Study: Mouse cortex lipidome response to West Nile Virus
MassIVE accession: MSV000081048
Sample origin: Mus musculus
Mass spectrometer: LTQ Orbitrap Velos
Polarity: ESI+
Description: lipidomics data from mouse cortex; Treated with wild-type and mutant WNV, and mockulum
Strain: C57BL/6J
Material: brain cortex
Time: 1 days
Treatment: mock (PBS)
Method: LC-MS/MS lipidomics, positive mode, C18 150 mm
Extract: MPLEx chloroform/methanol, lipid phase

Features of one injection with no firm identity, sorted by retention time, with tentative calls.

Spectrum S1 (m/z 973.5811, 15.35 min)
375.1709	100
431.2332	40
319.1086	12	C17H20O4P+
487.2952	6
Ion formula probably C58H87O8P2+. Estimated probability 0.83.
Possible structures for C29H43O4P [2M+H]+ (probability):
  CC(C)(C)c1cc2c(c(C(C)(C)C)c1)OP(=O)(O)Oc1c(cc(C(C)(C)C)cc1C(C)(C)C)C2: 0.30
  other: 0.70

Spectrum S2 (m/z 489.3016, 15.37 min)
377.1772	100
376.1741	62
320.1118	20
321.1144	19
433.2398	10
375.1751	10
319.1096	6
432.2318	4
Ion formula probably C29H44O4P+. The selected precursor is its M+2 isotope peak.

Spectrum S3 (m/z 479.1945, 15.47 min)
117.0098	100
127.0153	92	C2H8O4P+
147.0202	45	C5H8O3P+
179.0464	33	C6H12O4P+
273.0283	28	C7H15O7P2+
211.0514	15	C10H12O3P+
243.0177	14	C6H13O6P2+
209.0569	13	C7H14O5P+
165.0308	12	C5H10O4P+
159.0203	9	C6H8O3P+
195.0411	8	C6H12O5P+
227.0673	7
147.0800	6	C10H11O+
353.1874	6	C19H30O4P+ loss of C2H7O4P
338.2767	6
323.1764	5	C18H28O3P+ loss of C3H9O5P
206.9810	5	C2H9O7P2+
Ion C21H37O8P2+, likely [M+H]+ of C21H36O8P2; structure open. Estimated probability 0.80.
Possible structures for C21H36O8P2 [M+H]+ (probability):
  COP(=O)(OC)OCC1(CO)COP(Oc2ccc(C(C)(C)C)cc2C(C)(C)C)OC1 (in silico): 0.13
  other: 0.87

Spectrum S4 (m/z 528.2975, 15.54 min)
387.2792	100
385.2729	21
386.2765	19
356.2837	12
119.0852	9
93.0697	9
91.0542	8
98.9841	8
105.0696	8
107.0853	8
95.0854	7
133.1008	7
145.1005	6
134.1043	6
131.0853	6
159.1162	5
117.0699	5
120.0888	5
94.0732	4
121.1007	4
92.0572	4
Ion formula probably C27H45NO7P+. The selected precursor is its M+2 isotope peak. Estimated probability 0.65.

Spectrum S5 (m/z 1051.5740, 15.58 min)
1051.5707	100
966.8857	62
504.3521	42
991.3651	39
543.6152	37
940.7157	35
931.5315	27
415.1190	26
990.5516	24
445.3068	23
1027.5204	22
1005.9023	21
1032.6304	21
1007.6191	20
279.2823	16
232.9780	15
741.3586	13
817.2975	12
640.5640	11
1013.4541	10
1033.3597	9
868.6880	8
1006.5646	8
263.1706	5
Ion formula probably C54H89N2O14P2+. This ion alone may not settle the call. Some main peaks are unassigned, so the spectrum may be mixed.

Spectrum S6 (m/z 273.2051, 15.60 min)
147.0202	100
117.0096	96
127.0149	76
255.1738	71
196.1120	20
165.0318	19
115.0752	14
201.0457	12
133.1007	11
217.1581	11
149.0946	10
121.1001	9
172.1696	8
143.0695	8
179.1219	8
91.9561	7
No confident formula. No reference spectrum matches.

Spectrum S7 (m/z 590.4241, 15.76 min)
133.0857	100
291.2314	77	C19H31O2+
247.2052	44	C17H27O+
165.0908	33	C10H13O2+
121.0647	26	C8H9O+
177.1119	24
209.1169	15	C12H17O3+
147.0802	14	C10H11O+
128.9534	12
503.2116	8
273.2207	7	C19H29O+
191.1069	6	C12H15O2+
149.0957	5	C10H13O+
163.1114	5	C11H15O+
131.0702	4	C6H11O3+
335.2574	4
[M+NH4]+ of C31H56O9; a weak lead is CCCCCCCCCc1ccc(OCCOCCOCCOCCOCCOCCOCCOCCO)cc1 or something close to it. Estimated probability 0.52.
Possible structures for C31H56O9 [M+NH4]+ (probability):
  CCCCCCCCCc1ccc(OCCOCCOCCOCCOCCOCCOCCOCCO)cc1: 0.32
  CCCCCCC(C)(C)c1ccc(OCCOCCOCCOCCOCCOCCOCCOCCO)cc1: 0.06
  CCC(C)CCC(CC)c1ccc(OCCOCCOCCOCCOCCOCCOCCOCCO)cc1: 0.04
  CCCCC(CCCC)c1ccc(OCCOCCOCCOCCOCCOCCOCCOCCO)cc1: 0.04
  CCCCCC(C)(CC)c1ccc(OCCOCCOCCOCCOCCOCCOCCOCCO)cc1: 0.03
  other: 0.51

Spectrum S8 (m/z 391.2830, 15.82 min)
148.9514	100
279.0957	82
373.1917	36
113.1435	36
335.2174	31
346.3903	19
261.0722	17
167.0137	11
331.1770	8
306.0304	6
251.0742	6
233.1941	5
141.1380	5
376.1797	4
Ion formula probably C24H39O4+. This scan alone may not settle the call. Some main peaks are unassigned, so the spectrum may be mixed.

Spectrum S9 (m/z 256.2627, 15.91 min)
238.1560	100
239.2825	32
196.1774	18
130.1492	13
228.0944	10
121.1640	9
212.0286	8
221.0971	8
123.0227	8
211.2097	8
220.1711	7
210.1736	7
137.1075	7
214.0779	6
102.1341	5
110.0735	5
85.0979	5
Ion formula probably C16H34NO+. This scan alone may not settle the call. Some main peaks are unassigned, so the spectrum may be mixed.

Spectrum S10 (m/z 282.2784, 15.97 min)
282.2793	100	C18H36NO+ (precursor)
247.2428	23	C18H31+ loss of H2O + NH3
265.2535	23	C18H33O+ loss of NH3
97.1012	7	C7H13+ loss of C11H23NO
114.0913	7	C6H12NO+ loss of C12H24
135.1167	7	C10H15+ loss of C8H21NO
149.1324	6	C11H17+ loss of C7H19NO
111.1168	6	C8H15+ loss of C10H21NO
128.1068	5	C7H14NO+ loss of C11H22
95.0855	5	C7H11+ loss of C11H25NO
163.1479	5
109.1011	5	C8H13+ loss of C10H23NO
121.1011	4	C9H13+ loss of C9H23NO
142.1224	4	C8H16NO+ loss of C10H20
123.1168	3	C9H15+ loss of C9H21NO
156.1381	3	C9H18NO+ loss of C9H18
184.1692	3	C11H22NO+ loss of C7H14
170.1539	3	C10H20NO+ loss of C8H16
100.0756	3	C5H10NO+ loss of C13H26
177.1638	3
111.0804	3	C7H11O+ loss of C11H25N
139.1115	3	C9H15O+ loss of C9H21N
137.1321	3	C10H17+ loss of C8H19NO
125.0959	2	C8H13O+ loss of C10H23N
198.1851	2	C12H24NO+ loss of C6H12
151.1479	2	C11H19+ loss of C7H17NO
191.1794	2
212.2010	2	C13H26NO+ loss of C5H10
97.0647	2	C6H9O+ loss of C12H27N
226.2166	2	C14H28NO+ loss of C4H8
153.1271	2	C10H17O+ loss of C8H19N
125.1323	2	C9H17+ loss of C9H19NO
165.1635	2	C12H21+ loss of C6H15NO
167.1427	1	C11H19O+ loss of C7H17N
181.1586	1	C12H21O+ loss of C6H15N
107.0855	1	C8H11+ loss of C10H25NO
A weak lead: FA 18:1 amide, C18H35NO, [M+H]+. Estimated probability 0.56.

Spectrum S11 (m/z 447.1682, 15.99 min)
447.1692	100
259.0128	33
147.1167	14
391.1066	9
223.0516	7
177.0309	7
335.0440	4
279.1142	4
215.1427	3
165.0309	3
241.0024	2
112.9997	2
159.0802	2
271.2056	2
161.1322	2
Mass differences fit C4H8 to 391.1066. By mass alone: 161.1322 C12H17+, 147.1167 C11H15+. Ranked ion formulas (unconfirmed): C20H33O7P2+, score 0.18. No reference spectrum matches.

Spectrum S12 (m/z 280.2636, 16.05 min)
280.2630	100	C18H34NO+ (precursor)
263.2367	80	C18H31O+ loss of NH3
245.2260	65	C18H29+ loss of H2O + NH3
95.0855	18	C7H11+ loss of C11H23NO
109.1011	17	C8H13+ loss of C10H21NO
123.1167	12	C9H15+ loss of C9H19NO
149.1323	10	C11H17+ loss of C7H17NO
133.1010	10	C10H13+ loss of C8H21NO
114.0912	10	C6H12NO+ loss of C12H22
135.1167	10	C10H15+ loss of C8H19NO
161.1322	10
179.1792	9	C13H23+ loss of C5H11NO
165.1635	9	C12H21+ loss of C6H13NO
147.1167	9	C11H15+ loss of C7H19NO
163.1479	9	C12H19+ loss of C6H15NO
97.1011	9	C7H13+ loss of C11H21NO
121.1010	8	C9H13+ loss of C9H21NO
175.1479	8
128.1068	8	C7H14NO+ loss of C11H20
151.1479	7	C11H19+ loss of C7H15NO
137.1323	7	C10H17+ loss of C8H17NO
142.1224	6	C8H16NO+ loss of C10H18
221.2258	6	C16H29+ loss of C2H5NO
189.1634	6
100.0756	5	C5H10NO+ loss of C13H24
156.1382	5	C9H18NO+ loss of C9H16
119.0854	5	C9H11+ loss of C9H23NO
184.1692	5	C11H22NO+ loss of C7H12
170.1537	5	C10H20NO+ loss of C8H14
107.0855	4	C8H11+ loss of C10H23NO
219.2104	4	C16H27+ loss of C2H7NO
198.1850	4	C12H24NO+ loss of C6H10
111.1168	4	C8H15+ loss of C10H19NO
151.1116	4	C10H15O+ loss of C8H19N
139.1115	3	C9H15O+ loss of C9H19N
137.0959	3	C9H13O+ loss of C9H21N
A weak lead: FA 18:2 amide, C18H33NO, [M+H]+. Estimated probability 0.56.

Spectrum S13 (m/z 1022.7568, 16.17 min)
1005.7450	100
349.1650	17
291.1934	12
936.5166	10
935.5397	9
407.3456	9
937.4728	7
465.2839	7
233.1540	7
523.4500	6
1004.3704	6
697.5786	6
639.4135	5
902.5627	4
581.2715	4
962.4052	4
Ion formula probably C51H108NO18+. This scan alone may not settle the call.

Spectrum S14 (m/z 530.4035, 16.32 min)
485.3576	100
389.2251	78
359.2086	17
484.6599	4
Ion formula probably C29H56NO7+. This scan alone may not settle the call. Some main peaks are unassigned, so the spectrum may be mixed.

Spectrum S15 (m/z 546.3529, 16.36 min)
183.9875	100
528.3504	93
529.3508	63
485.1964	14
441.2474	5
The ion is C28H53NO7P+. This scan alone may not settle the call.

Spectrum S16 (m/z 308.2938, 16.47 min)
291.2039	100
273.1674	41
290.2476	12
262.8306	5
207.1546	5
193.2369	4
The ion is C20H38NO+. This scan alone may not settle the call. Some main peaks are unassigned, so the spectrum may be mixed.
